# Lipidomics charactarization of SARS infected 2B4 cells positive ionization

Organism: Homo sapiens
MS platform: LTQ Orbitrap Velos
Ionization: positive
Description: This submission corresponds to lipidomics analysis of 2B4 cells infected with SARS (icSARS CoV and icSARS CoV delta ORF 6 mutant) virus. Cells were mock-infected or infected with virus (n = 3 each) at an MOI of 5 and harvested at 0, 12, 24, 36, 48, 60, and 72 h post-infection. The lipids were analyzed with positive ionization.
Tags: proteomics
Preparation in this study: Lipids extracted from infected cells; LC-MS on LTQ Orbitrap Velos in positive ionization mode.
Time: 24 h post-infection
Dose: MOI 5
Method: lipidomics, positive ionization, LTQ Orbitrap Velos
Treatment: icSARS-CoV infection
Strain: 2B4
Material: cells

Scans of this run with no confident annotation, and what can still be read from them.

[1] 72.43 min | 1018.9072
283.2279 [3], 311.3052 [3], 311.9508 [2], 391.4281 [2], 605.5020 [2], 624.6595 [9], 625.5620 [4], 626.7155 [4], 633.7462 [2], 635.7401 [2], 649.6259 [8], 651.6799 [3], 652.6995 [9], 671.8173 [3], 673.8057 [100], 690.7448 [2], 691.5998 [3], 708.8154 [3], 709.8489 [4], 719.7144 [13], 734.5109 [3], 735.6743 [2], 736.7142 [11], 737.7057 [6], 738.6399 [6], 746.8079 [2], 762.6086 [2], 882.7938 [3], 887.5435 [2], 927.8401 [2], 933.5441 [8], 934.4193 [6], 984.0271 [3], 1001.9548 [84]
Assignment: Tentative composition C67H120NO5+. This ion alone may not settle the call.

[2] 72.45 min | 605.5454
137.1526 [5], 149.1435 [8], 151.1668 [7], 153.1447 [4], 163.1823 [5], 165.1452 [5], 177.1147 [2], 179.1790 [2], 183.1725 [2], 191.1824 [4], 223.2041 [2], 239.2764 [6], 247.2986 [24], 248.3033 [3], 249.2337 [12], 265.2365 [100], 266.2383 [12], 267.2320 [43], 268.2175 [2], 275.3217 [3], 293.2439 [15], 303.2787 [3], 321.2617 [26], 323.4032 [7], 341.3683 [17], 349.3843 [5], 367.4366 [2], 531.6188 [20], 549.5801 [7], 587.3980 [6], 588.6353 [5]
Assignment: The ion is C39H73O4+. This scan alone may not settle the call.

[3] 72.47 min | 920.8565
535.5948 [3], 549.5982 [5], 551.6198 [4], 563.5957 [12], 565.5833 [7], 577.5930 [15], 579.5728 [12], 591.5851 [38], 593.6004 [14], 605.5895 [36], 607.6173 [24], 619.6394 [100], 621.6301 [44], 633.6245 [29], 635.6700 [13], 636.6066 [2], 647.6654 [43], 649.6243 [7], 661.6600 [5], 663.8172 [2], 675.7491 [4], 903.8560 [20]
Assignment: Tentative composition C58H114NO6+.

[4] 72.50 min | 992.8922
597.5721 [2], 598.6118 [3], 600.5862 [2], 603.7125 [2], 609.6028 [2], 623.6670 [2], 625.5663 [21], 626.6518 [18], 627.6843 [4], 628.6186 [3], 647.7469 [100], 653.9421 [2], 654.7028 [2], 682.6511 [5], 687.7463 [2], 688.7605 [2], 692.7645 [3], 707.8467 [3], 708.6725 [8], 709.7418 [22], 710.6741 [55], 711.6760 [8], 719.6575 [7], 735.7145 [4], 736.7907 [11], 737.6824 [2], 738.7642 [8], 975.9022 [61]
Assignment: Tentative composition C65H118NO5+. This ion alone may not settle the call.

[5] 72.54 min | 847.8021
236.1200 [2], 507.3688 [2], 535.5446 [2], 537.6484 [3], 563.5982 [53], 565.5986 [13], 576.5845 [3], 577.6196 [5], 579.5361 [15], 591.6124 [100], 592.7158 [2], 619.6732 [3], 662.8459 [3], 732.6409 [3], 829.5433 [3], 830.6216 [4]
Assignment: Tentative composition C55H107O5+. This scan alone may not settle the call.

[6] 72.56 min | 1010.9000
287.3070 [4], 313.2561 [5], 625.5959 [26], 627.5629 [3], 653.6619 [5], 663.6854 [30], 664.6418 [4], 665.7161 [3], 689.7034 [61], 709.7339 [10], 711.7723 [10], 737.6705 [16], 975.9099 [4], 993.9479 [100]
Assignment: Tentative composition C65H120NO6+. This scan alone may not settle the call.

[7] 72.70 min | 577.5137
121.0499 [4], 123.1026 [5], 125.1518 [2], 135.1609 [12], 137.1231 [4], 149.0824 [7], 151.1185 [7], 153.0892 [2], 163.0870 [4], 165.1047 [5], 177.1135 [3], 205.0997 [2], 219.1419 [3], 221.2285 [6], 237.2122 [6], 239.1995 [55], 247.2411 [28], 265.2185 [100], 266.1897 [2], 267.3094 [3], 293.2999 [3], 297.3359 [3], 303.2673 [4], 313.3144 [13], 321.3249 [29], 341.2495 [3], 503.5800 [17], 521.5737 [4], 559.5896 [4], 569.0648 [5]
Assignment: Tentative composition C37H69O4+.

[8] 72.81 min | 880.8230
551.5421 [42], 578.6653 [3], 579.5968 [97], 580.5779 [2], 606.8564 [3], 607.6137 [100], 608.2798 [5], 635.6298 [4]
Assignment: The ion is C55H110NO6+. This scan alone may not settle the call.

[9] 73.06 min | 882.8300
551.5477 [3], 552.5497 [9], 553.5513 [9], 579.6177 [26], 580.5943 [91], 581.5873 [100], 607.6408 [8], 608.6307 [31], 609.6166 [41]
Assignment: Tentative composition C55H110NO6+. The selected precursor is its M+2 isotope peak.

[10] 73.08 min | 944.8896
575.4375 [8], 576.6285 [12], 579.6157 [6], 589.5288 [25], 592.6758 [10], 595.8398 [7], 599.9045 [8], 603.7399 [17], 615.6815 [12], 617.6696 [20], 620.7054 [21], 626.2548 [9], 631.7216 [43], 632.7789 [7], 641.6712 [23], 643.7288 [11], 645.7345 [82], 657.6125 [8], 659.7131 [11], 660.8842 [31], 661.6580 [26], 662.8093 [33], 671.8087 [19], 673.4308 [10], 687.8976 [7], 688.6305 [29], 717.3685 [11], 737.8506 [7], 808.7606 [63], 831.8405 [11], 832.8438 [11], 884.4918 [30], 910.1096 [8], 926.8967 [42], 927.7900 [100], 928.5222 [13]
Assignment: Tentative composition C61H118NO5+. This scan alone may not settle the call.

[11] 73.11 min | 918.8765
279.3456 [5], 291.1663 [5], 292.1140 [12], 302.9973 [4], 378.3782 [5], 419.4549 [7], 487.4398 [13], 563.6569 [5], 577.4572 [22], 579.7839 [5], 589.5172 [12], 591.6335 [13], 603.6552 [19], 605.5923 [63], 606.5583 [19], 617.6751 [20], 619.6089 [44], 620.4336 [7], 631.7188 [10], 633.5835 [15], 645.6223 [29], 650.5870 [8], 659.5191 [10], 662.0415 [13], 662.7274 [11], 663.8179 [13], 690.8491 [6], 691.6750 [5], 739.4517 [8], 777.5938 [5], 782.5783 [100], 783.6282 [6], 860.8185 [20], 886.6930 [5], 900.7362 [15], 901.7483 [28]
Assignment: Tentative composition C59H116NO5+.

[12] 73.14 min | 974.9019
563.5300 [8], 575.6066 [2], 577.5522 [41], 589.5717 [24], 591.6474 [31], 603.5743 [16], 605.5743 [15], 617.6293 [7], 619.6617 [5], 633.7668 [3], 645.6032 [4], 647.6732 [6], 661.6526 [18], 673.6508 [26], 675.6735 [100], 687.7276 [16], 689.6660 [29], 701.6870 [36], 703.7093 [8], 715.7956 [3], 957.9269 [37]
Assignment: Tentative composition C62H120NO6+.

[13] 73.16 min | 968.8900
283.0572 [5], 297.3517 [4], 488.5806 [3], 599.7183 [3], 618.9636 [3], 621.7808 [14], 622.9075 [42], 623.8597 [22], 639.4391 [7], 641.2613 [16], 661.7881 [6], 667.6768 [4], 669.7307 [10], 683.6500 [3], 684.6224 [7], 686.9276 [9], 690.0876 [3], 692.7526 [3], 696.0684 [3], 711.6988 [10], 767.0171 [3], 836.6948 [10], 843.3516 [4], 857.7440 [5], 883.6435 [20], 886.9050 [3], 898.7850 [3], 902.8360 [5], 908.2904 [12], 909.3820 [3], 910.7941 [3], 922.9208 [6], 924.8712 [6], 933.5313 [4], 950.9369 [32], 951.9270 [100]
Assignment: Tentative composition C63H118NO5+. This scan alone may not settle the call. Some main peaks are unassigned, so the spectrum may be mixed.

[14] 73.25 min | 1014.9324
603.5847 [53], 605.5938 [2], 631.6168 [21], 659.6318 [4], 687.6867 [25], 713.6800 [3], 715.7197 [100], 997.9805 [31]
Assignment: Tentative composition C65H124NO6+. This scan alone may not settle the call.

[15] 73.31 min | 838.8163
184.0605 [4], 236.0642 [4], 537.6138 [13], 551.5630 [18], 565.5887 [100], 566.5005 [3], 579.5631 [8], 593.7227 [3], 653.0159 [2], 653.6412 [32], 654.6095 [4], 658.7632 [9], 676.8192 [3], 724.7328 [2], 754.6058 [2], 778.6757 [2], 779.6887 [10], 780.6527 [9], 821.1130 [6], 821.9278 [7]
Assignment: Tentative composition C53H108NO5+.
Assigned peaks: 565.5887 = C38H77O2+; 653.6412 = C42H85O4+

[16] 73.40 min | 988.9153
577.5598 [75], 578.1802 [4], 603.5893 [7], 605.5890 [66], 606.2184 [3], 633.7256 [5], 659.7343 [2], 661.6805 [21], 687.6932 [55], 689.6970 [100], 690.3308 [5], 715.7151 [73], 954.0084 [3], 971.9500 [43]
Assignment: Tentative composition C63H122NO6+. This scan alone may not settle the call.
Assigned peaks: 661.6805 = C45H89O2+; 687.6932 = C47H91O2+
